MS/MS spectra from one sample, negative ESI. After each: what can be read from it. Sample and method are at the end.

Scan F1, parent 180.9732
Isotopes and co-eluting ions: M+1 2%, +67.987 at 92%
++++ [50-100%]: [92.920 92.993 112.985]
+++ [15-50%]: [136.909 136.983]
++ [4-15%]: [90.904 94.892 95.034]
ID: Likely inorganic or metal-containing ion. Confidence 0.80. Elutes at 5.3 min. Energy setting: 35.

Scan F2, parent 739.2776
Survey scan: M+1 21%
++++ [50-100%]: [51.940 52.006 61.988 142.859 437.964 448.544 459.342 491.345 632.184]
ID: Tentative composition C29H44N6NaO15-. This ion alone may not settle the call. Elutes at 5.3 min. Energy setting: 35.

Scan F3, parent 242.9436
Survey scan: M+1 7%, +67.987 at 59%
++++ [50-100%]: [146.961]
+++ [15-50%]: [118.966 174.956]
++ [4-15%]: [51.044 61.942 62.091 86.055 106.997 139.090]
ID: Likely inorganic or metal-containing ion. Confidence 0.80. Elutes at 5.3 min. Energy setting: 35.

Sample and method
Species: Vibrio cholerae
Acquired on: Thermo Fusion Orbitrap
Sample metadata: strain: N16961 background; method: rp neg; genotype: wild type; material: bacterial cells; sample source: Bacterial origin
Title: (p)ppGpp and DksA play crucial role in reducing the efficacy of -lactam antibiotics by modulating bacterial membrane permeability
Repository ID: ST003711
